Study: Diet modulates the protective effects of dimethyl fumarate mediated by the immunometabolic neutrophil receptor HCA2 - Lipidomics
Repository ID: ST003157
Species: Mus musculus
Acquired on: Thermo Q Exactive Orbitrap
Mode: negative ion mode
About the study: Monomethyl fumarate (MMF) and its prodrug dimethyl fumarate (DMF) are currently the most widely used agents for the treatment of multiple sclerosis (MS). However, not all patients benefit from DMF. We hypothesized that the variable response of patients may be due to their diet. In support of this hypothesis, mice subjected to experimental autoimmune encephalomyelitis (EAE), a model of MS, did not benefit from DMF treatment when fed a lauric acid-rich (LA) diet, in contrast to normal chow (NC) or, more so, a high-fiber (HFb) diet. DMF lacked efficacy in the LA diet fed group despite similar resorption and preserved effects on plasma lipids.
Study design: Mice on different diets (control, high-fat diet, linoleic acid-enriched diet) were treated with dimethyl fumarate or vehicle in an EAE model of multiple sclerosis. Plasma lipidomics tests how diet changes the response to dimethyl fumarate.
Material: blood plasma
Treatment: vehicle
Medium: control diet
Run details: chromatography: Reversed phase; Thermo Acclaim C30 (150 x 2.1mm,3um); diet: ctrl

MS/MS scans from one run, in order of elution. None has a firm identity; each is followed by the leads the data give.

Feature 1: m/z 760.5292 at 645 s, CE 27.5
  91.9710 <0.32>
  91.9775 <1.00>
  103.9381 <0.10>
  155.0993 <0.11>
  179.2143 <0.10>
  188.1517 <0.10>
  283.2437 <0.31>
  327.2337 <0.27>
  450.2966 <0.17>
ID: Tentative composition C44H75NO7P-. Some main peaks are unassigned, so the spectrum may be mixed.

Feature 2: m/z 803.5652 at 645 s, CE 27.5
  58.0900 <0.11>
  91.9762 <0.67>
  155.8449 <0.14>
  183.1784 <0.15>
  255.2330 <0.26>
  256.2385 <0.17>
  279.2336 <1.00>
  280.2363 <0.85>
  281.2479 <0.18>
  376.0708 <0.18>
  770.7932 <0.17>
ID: Tentative composition C43H81NO10P-. The selected precursor is its M+1 isotope peak.

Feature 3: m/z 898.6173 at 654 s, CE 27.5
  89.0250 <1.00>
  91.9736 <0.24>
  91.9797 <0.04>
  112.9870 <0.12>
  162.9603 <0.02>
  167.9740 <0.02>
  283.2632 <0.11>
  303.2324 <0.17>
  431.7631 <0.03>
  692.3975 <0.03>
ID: Tentative composition C49H89NO11P-. This ion alone may not settle the call.
Annotated peaks: m/z 303.2324 C20H31O2-; m/z 283.2632 C18H35O2-; m/z 89.0250 C3H5O3-

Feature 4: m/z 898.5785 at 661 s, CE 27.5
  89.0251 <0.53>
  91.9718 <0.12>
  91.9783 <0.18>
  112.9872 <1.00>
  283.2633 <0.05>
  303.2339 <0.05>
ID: Tentative composition C46H86NNaO12P-. This ion alone may not settle the call. The spectrum may be mixed.
Annotated peaks: m/z 283.2633 C18H35O2-; m/z 89.0251 C3H5O3-

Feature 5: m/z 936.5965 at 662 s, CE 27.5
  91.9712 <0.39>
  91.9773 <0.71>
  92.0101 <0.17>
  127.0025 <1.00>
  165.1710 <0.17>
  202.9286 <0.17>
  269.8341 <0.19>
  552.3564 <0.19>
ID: Tentative composition C49H88NNaO12P-. This ion alone may not settle the call. Some main peaks are unassigned, so the spectrum may be mixed.

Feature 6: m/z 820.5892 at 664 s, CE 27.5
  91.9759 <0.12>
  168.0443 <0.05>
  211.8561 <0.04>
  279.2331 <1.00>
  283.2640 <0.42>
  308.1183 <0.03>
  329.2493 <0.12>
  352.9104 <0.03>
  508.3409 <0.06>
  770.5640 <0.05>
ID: Tentative composition C47H83NO8P-.
Chance of each structure for C47H84NO8P [M-H]-: CCCCCC=CCC=CCC=CCC=CCC=CCCC(=O)OCC(COP(=O)(O)OCCN(C)C)OC(=O)CCCCCCCCCCCCCCCCC, p=37%; CCC=CCC=CCC=CCC=CCC=CCCCCCC(=O)OCC(COP(=O)(O)OCCN(C)C)OC(=O)CCCCCCCCCCCCCCCCC, p=5%; CCCCCC=CCC=CCCCCCCC=COCC(COP(=O)(O)OCCNC(=O)CCCCC)OC(=O)CCCCCCCC=CCC=CCCCCC, p=3%; something else, p=55%
Annotated peaks: m/z 508.3409 C25H51NO7P-; m/z 329.2493 C22H33O2-; m/z 283.2640 C18H35O2-; m/z 279.2331 C18H31O2-; m/z 168.0443 C4H11NO4P-

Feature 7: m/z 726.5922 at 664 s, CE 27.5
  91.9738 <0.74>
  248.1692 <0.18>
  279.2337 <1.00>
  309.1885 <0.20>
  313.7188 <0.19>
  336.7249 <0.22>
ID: The ion is C42H80NO8-. A better scan would help confirm this.

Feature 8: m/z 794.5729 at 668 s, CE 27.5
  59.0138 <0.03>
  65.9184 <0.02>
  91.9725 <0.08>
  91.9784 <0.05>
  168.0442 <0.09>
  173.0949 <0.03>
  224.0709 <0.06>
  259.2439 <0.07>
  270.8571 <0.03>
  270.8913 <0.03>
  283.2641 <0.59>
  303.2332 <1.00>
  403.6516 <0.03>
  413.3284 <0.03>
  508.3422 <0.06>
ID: Ion C45H81NO8P-, likely [M-H]- of C45H82NO8P; structure open. Class: Glycerophospholipids.
Chance of each structure for C45H82NO8P [M-H]-: PE-NMe2(18:0/20:4(5Z,8Z,11Z,14Z)), CCCCCC=CCC=CCC=CCC=CCCCC(=O)OC(COC(=O)CCCCCCCCCCCCCCCCC)COP(=O)(O)OCCN(C)C, p=30%; PE-NMe2(20:4(8Z,11Z,14Z,17Z)/18:0), CCC=CCC=CCC=CCC=CCCCCCCC(=O)OCC(COP(=O)(O)OCCN(C)C)OC(=O)CCCCCCCCCCCCCCCCC, p=10%; something else, p=60%
Annotated peaks: m/z 508.3422 C25H51NO7P-; m/z 303.2332 C20H31O2-; m/z 283.2641 C18H35O2-; m/z 259.2439 C19H31-; m/z 168.0442 C4H11NO4P-

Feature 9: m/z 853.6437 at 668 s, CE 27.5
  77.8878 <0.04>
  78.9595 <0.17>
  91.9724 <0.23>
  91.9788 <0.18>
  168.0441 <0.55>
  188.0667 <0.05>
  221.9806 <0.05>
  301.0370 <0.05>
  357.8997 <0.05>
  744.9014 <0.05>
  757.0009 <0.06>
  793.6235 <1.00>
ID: Probably SM 42:4;O2, C47H89N2O6P, as [M+HCOO]-.
Annotated peaks: m/z 793.6235 C46H86N2O6P- (loss of C2H4O2); m/z 221.9806 C5H5NO7P-; m/z 168.0441 C4H11NO4P-; m/z 78.9595 O3P-

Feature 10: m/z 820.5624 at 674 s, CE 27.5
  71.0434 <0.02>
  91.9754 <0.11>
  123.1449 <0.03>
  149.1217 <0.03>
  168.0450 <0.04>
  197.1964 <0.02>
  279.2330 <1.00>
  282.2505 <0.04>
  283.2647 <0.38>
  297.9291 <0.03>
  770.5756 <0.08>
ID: Tentatively the lipid PC 36:2 (C44H84NO8P, [M+Cl]-).
Annotated peaks: m/z 283.2647 C18H35O2-; m/z 279.2330 C18H31O2-

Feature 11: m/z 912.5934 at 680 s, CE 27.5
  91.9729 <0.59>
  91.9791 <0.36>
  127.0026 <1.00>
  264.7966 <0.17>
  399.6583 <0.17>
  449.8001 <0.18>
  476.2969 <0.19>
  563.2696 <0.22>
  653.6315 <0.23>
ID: Tentative composition C47H88NNaO12P-. This ion alone may not settle the call.
Annotated peaks: m/z 653.6315 C45H81O2-; m/z 127.0026 C3H4NaO4-

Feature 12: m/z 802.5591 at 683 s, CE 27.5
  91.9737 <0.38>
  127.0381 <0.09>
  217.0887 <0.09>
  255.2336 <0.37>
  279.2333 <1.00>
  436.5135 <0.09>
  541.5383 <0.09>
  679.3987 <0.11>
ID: Tentatively the lipid PC 34:2 (C42H80NO8P, [M+HCOO]-).
Annotated peaks: m/z 541.5383 C38H69O-; m/z 279.2333 C18H31O2-; m/z 255.2336 C16H31O2-; m/z 217.0887 C13H13O3-

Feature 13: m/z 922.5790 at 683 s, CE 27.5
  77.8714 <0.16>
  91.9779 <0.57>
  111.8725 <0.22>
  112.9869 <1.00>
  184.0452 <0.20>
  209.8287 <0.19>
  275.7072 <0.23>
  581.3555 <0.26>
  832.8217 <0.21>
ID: Tentative composition C50H85NO12P-. A better scan would help confirm this. Some main peaks are unassigned, so the spectrum may be mixed.

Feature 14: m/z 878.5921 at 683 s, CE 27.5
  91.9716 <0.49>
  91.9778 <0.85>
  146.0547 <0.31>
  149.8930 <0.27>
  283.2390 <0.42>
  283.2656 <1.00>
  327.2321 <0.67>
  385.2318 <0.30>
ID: Ion C49H85NO10P-, likely [M+HCOO]- of C48H84NO8P; structure open. Some main peaks are unassigned, so the spectrum may be mixed.

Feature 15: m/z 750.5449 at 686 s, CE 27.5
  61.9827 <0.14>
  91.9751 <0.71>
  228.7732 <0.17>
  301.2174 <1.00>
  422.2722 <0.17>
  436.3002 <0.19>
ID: Ion C43H77NO7P-, likely [M-H]- of C43H78NO7P; structure open.
Annotated peaks: m/z 436.3002 C25H43NO3P-; m/z 422.2722 C20H41NO6P-; m/z 301.2174 C20H29O2-

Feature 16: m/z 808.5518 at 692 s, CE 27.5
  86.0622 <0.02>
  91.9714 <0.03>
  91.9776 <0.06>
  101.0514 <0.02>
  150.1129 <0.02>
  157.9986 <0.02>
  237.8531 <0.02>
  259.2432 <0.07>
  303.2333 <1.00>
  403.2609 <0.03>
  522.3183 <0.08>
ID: Ion C45H79NO9P-, likely [M-H]- of C45H80NO9P; structure open.
Chance of each structure for C45H80NO9P [M-H]-: CCCCCC=CCC=CCC=CCC=CCCCC(=O)OC(COC(C)=O)COP(=O)(O)OCCNC(=O)CCCCCCCCCCCCCCCCC, p=19%; CCCCCC=CCC=CCC=CCC=CCCCC(=O)OCC(COP(=O)(O)OCCNC(=O)CCCCCCCCCCCCCCCCC)OC(C)=O, p=12%; CCCCCC=CCC=CCC=CCC=CCCCC(=O)OCC(COP(=O)(O)OCCNC(=O)CCCCCCC)OC(=O)CCCCCCCCCCC, p=3%; CCCCCC=CCC=CCC=CCC=CCCCC(=O)OCC(COP(=O)(O)OCCNC(=O)CCCCC)OC(=O)CCCCCCCCCCCCC, p=3%; something else, p=63%
Annotated peaks: m/z 522.3183 C25H49NO8P-; m/z 303.2333 C20H31O2-; m/z 259.2432 C19H31-

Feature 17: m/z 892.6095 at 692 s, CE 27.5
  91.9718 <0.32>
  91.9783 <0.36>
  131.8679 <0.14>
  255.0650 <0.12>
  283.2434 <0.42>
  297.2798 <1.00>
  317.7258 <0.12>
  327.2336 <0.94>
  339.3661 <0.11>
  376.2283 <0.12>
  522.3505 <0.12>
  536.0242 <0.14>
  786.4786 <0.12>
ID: Tentative composition C50H87NO10P-.
Annotated peaks: m/z 339.3661 C23H47O-; m/z 297.2798 C19H37O2-; m/z 283.2434 C21H31-

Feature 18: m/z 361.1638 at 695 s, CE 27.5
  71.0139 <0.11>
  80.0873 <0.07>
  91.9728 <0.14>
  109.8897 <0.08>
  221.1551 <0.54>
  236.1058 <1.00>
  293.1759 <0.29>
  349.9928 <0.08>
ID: Formula candidates: C20H25O6-, score 0.58. If right, neutral C20H26O6, [M-H]-. Under C20H25O6-: main product ions: 221.1551 C14H21O2-, 71.0139 C3H3O2-.

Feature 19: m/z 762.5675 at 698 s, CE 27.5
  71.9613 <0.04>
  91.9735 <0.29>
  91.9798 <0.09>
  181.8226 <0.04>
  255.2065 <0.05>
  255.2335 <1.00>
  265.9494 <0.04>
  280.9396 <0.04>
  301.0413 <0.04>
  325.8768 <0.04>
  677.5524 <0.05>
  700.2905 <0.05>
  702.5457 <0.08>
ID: Ion C41H81NO9P-, likely [M+HCOO]- of C40H80NO7P; structure open. Class: Glycerophospholipids. A better scan would help confirm this.
Annotated peaks: m/z 702.5457 C39H77NO7P- (loss of C2H4O2); m/z 677.5524 C38H78O7P- (loss of C3H3NO2); m/z 255.2335 C16H31O2-
